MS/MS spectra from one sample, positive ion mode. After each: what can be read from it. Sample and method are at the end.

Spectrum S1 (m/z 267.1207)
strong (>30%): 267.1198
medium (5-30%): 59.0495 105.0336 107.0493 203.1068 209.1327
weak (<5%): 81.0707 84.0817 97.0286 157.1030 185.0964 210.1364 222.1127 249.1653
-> Low-mass fragments fit 84.0817 C5H10N+, 81.0707 C6H9+, 59.0495 C3H7O+. Often a marker: 84.0817 (lysine or pipecolate immonium); isomers are possible. It comes off at 3.0 min.

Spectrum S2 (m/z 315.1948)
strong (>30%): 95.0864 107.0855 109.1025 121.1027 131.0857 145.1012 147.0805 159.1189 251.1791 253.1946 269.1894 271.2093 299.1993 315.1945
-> Losses from the precursor: CH2O2 to 269.1894, CH2O2 + H2O to 251.1791. Low-mass fragments fit 145.1012 C11H13+, 131.0857 C10H11+, 107.0855 C8H11+, 95.0864 C7H11+. It comes off at 3.0 min.

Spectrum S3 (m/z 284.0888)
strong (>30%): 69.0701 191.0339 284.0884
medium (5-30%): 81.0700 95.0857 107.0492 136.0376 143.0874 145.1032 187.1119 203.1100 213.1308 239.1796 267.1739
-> Ion formula probably C14H15NNaO4+. Confidence 0.53. It comes off at 3.0 min.
Annotated peaks: 69.0701 C5H9+; 81.0700 C6H9+; 95.0857 C7H11+; 107.0492 C7H7O+; 136.0376 C5H7NNaO2+; 187.1119 C13H15O+; 191.0339 C10H7O4+; 284.0884 precursor

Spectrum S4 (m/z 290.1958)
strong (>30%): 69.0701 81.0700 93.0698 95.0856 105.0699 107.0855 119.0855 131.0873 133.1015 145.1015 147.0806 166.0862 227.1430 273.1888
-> Ion formula probably C14H28NO5+. This scan alone may not settle the call. Confidence 0.85. It comes off at 3.1 min.
Annotated peaks: 69.0701 C5H9+; 81.0700 C6H9+; 93.0698 C7H9+; 95.0856 C7H11+; 105.0699 C8H9+; 107.0855 C8H11+; 119.0855 C9H11+; 133.1015 C10H13+; 145.1015 C11H13+; 147.0806 C10H11O+

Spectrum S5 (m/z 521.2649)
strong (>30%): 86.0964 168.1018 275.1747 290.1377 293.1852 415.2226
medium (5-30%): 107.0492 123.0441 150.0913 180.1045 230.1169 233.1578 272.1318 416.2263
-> Low-mass fragments fit 86.0964 C5H12N+. Often a marker: 86.0964 (leucine or isoleucine immonium); isomers are possible. It comes off at 3.1 min.

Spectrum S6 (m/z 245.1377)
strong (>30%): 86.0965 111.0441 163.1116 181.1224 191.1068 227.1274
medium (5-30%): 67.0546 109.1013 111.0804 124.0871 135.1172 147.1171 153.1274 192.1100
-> Losses from the precursor: H2O to 227.1274, 3 H2O to 191.1068, CH2O2 + H2O to 181.1224. Low-mass fragments fit 147.1171 C11H15+, 135.1172 C10H15+, 109.1013 C8H13+, 86.0965 C5H12N+, 67.0546 C5H7+. Often a marker: 86.0965 (leucine or isoleucine immonium); isomers are possible. It comes off at 3.1 min.

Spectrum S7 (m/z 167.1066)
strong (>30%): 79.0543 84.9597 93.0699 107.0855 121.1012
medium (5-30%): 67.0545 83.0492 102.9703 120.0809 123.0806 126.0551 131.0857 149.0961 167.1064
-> Losses from the precursor: H2O to 149.0961, 2 H2O to 131.0857, CH2O2 to 121.1012, C2H4O2 to 107.0855. Low-mass fragments fit 121.1012 C9H13+, 120.0809 C8H10N+, 107.0855 C8H11+, 93.0699 C7H9+, 79.0543 C6H7+, 67.0545 C5H7+. Often a marker: 120.0809 (phenylalanine immonium); isomers are possible. It comes off at 3.1 min.

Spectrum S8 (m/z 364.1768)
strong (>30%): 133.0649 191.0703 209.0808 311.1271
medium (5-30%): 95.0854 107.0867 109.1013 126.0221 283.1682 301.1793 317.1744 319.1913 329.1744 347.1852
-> C19H26NO6+; most likely C19H22O6 as [M+NH4]+. No structure assigned. This scan alone may not settle the call. Confidence 0.75. It comes off at 3.1 min.
Annotated peaks: 95.0854 C7H11+; 109.1013 C8H13+; 133.0649 C9H9O+; 191.0703 C11H11O3+; 209.0808 C11H13O4+; 311.1271 C19H19O4+

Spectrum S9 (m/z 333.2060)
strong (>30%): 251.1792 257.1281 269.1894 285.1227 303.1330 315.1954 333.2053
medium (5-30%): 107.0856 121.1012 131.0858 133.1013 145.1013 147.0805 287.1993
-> C20H29O4+; most likely C20H28O4 as [M+H]+. No structure assigned. Confidence 0.89. It comes off at 3.1 min.
Annotated peaks: 107.0856 C8H11+; 121.1012 C9H13+; 131.0858 C10H11+; 133.1013 C10H13+; 145.1013 C11H13+; 147.0805 C10H11O+; 251.1792 C19H23+; 269.1894 C19H25O+; 287.1993 C19H27O2+; 315.1954 C20H27O3+; 333.2053 precursor

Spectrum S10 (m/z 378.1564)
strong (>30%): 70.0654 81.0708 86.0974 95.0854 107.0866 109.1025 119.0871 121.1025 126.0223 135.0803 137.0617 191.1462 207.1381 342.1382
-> Ion formula probably C16H28NO7S+. Confidence 0.52. It comes off at 3.1 min.
Annotated peaks: 70.0654 C4H8N+; 81.0708 C6H9+; 86.0974 C5H12N+; 95.0854 C7H11+; 107.0866 C8H11+; 126.0223 C2H8NO3S+; 135.0803 C9H11O+; 191.1462 C10H23OS+; 207.1381 C13H19O2+; 342.1382 C16H24NO5S+

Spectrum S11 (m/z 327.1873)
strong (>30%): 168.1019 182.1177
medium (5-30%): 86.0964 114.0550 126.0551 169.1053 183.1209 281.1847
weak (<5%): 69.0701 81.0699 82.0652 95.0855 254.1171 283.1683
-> Formula candidates: C11H27N4O7+ (score 0.15, explains 72%). Low-mass fragments fit 114.0550 C5H8NO2+, 86.0964 C5H12N+. It comes off at 3.1 min.

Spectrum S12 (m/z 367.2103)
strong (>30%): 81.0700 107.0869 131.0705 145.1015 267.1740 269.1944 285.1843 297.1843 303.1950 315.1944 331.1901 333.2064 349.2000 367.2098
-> Losses from the precursor: H2O to 349.2000, 2 H2O to 331.1901, CH2O2 + H2O to 303.1950. Low-mass fragments fit 145.1015 C11H13+, 81.0700 C6H9+. It comes off at 3.2 min.

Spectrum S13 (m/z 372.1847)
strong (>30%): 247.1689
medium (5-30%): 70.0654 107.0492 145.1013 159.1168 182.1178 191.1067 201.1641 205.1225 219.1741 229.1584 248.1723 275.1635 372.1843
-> Ion formula probably C18H30NO5S+. Confidence 0.54. It comes off at 3.2 min.
Annotated peaks: 70.0654 C4H8N+; 107.0492 C7H7O+; 145.1013 C11H13+; 159.1168 C12H15+; 182.1178 C10H16NO2+; 191.1067 C12H15O2+; 201.1641 C15H21+; 205.1225 C13H17O2+; 219.1741 C15H23O+; 229.1584 C16H21O+; 247.1689 C16H23O2+; 275.1635 C17H23O3+; 372.1843 precursor

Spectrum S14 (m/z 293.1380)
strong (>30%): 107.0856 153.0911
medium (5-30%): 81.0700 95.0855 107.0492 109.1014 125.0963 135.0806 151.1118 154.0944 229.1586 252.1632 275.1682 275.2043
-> C16H21O5+; most likely C16H20O5 as [M+H]+. No structure assigned. Confidence 0.72. It comes off at 3.2 min.
Annotated peaks: 81.0700 C6H9+; 95.0855 C7H11+; 107.0492 C7H7O+; 107.0856 C8H11+; 109.1014 C8H13+; 125.0963 C8H13O+; 135.0806 C9H11O+; 151.1118 C10H15O+; 153.0911 C9H13O2+

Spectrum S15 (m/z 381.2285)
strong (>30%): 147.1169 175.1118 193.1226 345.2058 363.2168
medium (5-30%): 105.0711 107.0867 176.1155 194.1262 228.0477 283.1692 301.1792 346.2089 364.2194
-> C21H33O6+; most likely C21H32O6 as [M+H]+. No structure assigned. Confidence 0.75. It comes off at 3.2 min.
Annotated peaks: 147.1169 C11H15+; 175.1118 C12H15O+; 193.1226 C12H17O2+; 283.1692 C19H23O2+; 301.1792 C19H25O3+; 345.2058 C21H29O4+; 363.2168 C21H31O5+

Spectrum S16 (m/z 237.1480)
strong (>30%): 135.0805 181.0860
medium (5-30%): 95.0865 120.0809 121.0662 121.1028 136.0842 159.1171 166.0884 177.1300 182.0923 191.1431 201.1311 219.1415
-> Formula candidates: C14H21O3+ (score 0.76, explains 49%). If C14H21O3+: fragment formulas: 191.1431 C13H19O+, 181.0860 C10H13O3+, 159.1171 C12H15+, 135.0805 C9H11O+, 95.0865 C7H11+. Losses from the precursor: C4H8 to 181.0860. It comes off at 3.2 min.

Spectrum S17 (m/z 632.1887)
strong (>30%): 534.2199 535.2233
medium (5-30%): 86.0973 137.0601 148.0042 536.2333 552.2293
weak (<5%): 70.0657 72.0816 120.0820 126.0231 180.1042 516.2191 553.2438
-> Losses from the precursor: SO3 to 552.2293. Low-mass fragments fit 86.0973 C5H12N+. It comes off at 3.2 min.

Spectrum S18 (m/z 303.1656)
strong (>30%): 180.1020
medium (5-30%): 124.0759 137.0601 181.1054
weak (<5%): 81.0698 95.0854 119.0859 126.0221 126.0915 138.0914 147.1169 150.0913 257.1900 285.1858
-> Formula candidates: C12H23N4O5+ (score 0.12, explains 86%). It comes off at 3.2 min.

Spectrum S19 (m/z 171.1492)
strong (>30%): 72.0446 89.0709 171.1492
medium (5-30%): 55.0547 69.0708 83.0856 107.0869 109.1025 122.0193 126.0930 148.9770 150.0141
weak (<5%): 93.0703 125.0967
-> [M+H]+ of C9H18N2O; best candidate, uncertain: 3-Cyclohexyl-1,1-dimethylurea, CN(C)C(=O)NC1CCCCC1. Confidence 0.62. It comes off at 3.2 min.
Chance of each structure for C9H18N2O [M+H]+: 3-Cyclohexyl-1,1-dimethylurea, CN(C)C(=O)NC1CCCCC1, p=0.62; other, p=0.38
Annotated peaks: 55.0547 C4H7+; 69.0708 C5H9+; 72.0446 C3H6NO+; 83.0856 C6H11+; 89.0709 C3H9N2O+; 93.0703 C7H9+; 171.1492 precursor

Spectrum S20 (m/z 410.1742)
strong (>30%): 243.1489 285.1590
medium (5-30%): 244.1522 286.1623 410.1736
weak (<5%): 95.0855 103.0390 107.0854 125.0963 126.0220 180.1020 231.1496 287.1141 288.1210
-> Ion formula probably C19H28N3O5S+. Confidence 0.58. It comes off at 3.2 min.
Annotated peaks: 231.1496 C14H19N2O+; 243.1489 C15H19N2O+; 285.1590 C17H21N2O2+; 410.1736 precursor

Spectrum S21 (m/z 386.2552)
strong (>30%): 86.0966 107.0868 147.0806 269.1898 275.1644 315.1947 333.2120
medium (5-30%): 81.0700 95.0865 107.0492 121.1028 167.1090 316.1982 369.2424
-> Composition C20H36NO6+; not identified further. It comes off at 3.2 min.

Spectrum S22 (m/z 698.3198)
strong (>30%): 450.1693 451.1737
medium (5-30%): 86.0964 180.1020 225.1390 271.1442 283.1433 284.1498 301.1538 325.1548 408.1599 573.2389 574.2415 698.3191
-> C35H48N5O8S+; most likely C35H47N5O8S as [M+H]+. No structure assigned. Likely class: Tetrapyrroles and derivatives. Confidence 0.84. It comes off at 3.2 min.
Annotated peaks: 86.0964 C5H12N+; 180.1020 C10H14NO2+; 408.1599 C19H26N3O5S+; 574.2415 C33H36NO8+; 698.3191 precursor

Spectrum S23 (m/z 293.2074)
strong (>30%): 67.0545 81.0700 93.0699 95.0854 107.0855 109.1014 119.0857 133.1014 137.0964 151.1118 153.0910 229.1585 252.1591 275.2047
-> Low-mass fragments fit 109.1014 C8H13+, 95.0854 C7H11+, 93.0699 C7H9+, 81.0700 C6H9+, 67.0545 C5H7+. It comes off at 3.2 min.

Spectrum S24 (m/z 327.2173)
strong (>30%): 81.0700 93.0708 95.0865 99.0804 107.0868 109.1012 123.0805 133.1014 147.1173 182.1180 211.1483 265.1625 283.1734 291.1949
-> C18H31O5+; most likely C18H30O5 as [M+H]+. No structure assigned. This scan alone may not settle the call. Confidence 0.73. It comes off at 3.2 min.
Annotated peaks: 81.0700 C6H9+; 93.0708 C7H9+; 95.0865 C7H11+; 99.0804 C6H11O+; 109.1012 C8H13+; 123.0805 C8H11O+; 133.1014 C10H13+; 147.1173 C11H15+; 211.1483 C16H19+; 291.1949 C18H27O3+

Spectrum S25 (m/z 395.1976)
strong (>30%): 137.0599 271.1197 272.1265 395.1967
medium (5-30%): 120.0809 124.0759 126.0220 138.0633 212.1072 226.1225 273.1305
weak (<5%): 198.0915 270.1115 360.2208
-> Ion formula probably C23H27N2O4+. Confidence 0.81. It comes off at 3.2 min.
Annotated peaks: 120.0809 C8H10N+; 124.0759 C7H10NO+; 137.0599 C8H9O2+; 212.1072 C14H14NO+; 226.1225 C15H16NO+; 270.1115 C16H16NO3+; 271.1197 C16H17NO3+•; 272.1265 C16H18NO3+; 395.1967 precursor

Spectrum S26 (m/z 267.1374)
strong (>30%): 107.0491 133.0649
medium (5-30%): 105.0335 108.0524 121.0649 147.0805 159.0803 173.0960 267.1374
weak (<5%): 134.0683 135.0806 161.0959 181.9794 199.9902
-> C18H19O2+; most likely C18H18O2 as [M+H]+. No structure assigned. Confidence 0.77. It comes off at 3.2 min.
Chance of each structure for C18H18O2 [M+H]+: 4b,5,6,10b,11,12-hexahydrochrysene-2,8-diol, Oc1ccc2c(c1)CCC1c3ccc(O)cc3CCC21, p=0.08; Oc1ccc2c(c1)CCC1(C2)Cc2ccc(O)cc2C1, p=0.05; Oc1ccc2c(c1)CC1(CC2)Cc2ccc(O)cc2C1, p=0.04; other, p=0.83
Annotated peaks: 105.0335 C7H5O+; 107.0491 C7H7O+; 121.0649 C8H9O+; 133.0649 C9H9O+; 147.0805 C10H11O+; 159.0803 C11H11O+; 173.0960 C12H13O+; 267.1374 precursor

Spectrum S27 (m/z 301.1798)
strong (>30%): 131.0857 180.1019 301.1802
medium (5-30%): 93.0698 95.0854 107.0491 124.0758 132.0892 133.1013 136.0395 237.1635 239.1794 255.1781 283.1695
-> Composition C19H25O3+; not identified further. Confidence 0.97. It comes off at 3.2 min.
Annotated peaks: 93.0698 C7H9+; 95.0854 C7H11+; 107.0491 C7H7O+; 131.0857 C10H11+; 133.1013 C10H13+; 237.1635 C18H21+; 239.1794 C18H23+; 283.1695 C19H23O2+; 301.1802 precursor

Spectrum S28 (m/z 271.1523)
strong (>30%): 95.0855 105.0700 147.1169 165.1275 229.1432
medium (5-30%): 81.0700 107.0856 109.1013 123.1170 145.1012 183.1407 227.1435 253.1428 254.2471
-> C14H23O5+; most likely C14H22O5 as [M+H]+. No structure assigned. Confidence 0.87. It comes off at 3.3 min.
Annotated peaks: 81.0700 C6H9+; 95.0855 C7H11+; 105.0700 C8H9+; 107.0856 C8H11+; 109.1013 C8H13+; 123.1170 C9H15+; 145.1012 C11H13+; 147.1169 C11H15+; 165.1275 C11H17O+; 229.1432 C12H21O4+; 253.1428 C14H21O4+

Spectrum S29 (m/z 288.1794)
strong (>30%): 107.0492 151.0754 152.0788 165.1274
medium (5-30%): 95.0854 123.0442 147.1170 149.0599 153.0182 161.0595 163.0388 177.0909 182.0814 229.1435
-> Ion formula probably C14H26NO5+. This scan alone may not settle the call. Confidence 0.73. It comes off at 3.3 min.
Annotated peaks: 95.0854 C7H11+; 107.0492 C7H7O+; 123.0442 C7H7O2+; 147.1170 C11H15+; 149.0599 C9H9O2+; 151.0754 C9H11O2+; 153.0182 C7H5O4+; 165.1274 C11H17O+; 177.0909 C11H13O2+; 229.1435 C12H21O4+

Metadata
Sample origin: Mus musculus
MS platform: Q-Exactive
Preparation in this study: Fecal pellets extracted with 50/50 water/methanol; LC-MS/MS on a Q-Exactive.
This injection: medium: high-fat diet; dose: 8 weeks; treatment: intermittent hypoxia (IHH); cage: 2; latitude and longitude as deposited: 32.84 N, 117.26 W; material: feces; extract: 50/50 water/methanol; genotype: LDLR knockout; time: collection 16; setting: In chamber
Project: Mouse Fecal Metabolites
